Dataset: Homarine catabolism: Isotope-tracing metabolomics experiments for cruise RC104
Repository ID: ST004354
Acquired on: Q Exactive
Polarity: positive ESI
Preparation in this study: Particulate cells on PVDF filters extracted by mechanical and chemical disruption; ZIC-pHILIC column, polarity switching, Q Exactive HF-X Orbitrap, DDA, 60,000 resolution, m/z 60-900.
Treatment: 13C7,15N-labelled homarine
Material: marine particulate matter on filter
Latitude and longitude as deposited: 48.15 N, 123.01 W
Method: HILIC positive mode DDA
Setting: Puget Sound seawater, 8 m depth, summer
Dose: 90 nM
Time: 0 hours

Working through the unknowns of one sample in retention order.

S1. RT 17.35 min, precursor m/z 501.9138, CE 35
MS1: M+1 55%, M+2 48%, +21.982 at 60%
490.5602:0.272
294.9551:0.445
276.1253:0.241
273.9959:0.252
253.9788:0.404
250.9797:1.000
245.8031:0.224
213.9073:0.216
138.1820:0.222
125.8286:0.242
Reads as inorganic or metal-containing ion. (p = 0.65)

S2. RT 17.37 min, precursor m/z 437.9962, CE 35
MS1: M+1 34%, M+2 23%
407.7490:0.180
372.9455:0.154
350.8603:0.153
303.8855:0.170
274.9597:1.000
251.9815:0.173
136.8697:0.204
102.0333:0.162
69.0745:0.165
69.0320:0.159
Reads as inorganic or metal-containing ion. (p = 0.65)

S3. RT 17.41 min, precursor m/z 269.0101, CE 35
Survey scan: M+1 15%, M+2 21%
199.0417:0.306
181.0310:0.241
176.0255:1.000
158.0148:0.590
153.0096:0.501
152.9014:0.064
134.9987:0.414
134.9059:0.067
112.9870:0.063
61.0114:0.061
Reads as metal adduct ion. (p = 0.51)

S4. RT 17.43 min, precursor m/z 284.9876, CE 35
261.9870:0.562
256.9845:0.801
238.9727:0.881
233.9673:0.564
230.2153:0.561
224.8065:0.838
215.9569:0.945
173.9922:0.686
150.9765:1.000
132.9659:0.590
Reads as inorganic or metal-containing ion. (p = 0.65)

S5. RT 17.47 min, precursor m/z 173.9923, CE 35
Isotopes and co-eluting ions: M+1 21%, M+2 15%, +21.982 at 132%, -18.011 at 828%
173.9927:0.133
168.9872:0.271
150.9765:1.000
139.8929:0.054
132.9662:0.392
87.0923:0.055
Reads as inorganic or metal-containing ion. (p = 0.80)

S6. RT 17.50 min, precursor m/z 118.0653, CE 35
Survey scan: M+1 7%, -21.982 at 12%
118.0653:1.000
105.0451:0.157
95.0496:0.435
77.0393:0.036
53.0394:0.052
Ion formula probably C8H8N+.

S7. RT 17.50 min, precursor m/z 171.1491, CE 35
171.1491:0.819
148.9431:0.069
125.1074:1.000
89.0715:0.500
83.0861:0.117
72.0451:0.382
Ion C9H19N2O+, likely [M+H]+ of C9H18N2O; structure open. (p = 0.81) The spectrum may be mixed.
Assigned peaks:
  72.0451 C3H6NO+ (C6H13N lost)
  83.0861 C6H11+ (C3H8N2O lost)
  89.0715 C3H9N2O+ (C6H10 lost)
  125.1074 C7H13N2+ (C2H6O lost)
  171.1491 precursor

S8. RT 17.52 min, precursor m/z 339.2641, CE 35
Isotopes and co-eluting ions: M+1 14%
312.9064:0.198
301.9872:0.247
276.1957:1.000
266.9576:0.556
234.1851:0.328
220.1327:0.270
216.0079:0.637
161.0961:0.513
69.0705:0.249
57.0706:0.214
Ion formula probably C19H35N2O3+. (p = 0.56).
Assigned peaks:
  57.0706 C4H9+
  69.0705 C5H9+
  161.0961 C11H13O+
  234.1851 C15H24NO+
  276.1957 C17H26NO2+ (C2H9NO lost)

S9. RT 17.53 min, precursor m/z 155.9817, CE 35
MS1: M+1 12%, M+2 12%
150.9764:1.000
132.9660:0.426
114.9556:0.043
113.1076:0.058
Reads as inorganic or metal-containing ion. (p = 0.80)

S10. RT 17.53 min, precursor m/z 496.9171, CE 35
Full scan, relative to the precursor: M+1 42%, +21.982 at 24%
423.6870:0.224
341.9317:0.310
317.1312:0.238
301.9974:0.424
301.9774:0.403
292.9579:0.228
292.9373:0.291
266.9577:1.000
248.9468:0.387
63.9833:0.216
Reads as inorganic or metal-containing ion. (p = 0.65)

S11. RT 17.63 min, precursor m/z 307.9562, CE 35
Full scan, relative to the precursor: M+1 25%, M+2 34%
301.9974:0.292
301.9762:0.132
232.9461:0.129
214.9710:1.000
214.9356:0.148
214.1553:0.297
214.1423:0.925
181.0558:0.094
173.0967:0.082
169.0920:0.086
Reads as inorganic or metal-containing ion. (p = 0.80)

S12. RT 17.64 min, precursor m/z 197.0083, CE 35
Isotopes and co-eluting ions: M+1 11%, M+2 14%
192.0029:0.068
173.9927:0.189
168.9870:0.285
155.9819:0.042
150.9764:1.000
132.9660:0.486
Reads as inorganic or metal-containing ion. (p = 0.80)

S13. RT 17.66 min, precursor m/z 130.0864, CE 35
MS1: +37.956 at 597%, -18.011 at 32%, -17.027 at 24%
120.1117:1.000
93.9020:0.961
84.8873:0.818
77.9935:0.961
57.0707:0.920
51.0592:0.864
Composition C6H12NO2+; not identified further. This scan alone may not settle the call.

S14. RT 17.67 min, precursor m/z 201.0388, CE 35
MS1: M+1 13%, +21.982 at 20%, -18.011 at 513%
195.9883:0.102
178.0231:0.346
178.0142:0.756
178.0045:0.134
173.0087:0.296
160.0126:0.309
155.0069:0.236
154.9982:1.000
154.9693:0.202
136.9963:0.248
Mass differences fit C2H4 to 173.0087, C2H6O to 154.9982. Small ions: 173.0087 C6H5O6+. Formula: undetermined. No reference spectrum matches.

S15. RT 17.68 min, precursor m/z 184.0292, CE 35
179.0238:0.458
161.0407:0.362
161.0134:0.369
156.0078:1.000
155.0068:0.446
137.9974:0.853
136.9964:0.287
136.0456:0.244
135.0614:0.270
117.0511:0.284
Likely iron adduct ion: FeC6H12N2O+. (p = 0.80) The spectrum may be mixed.
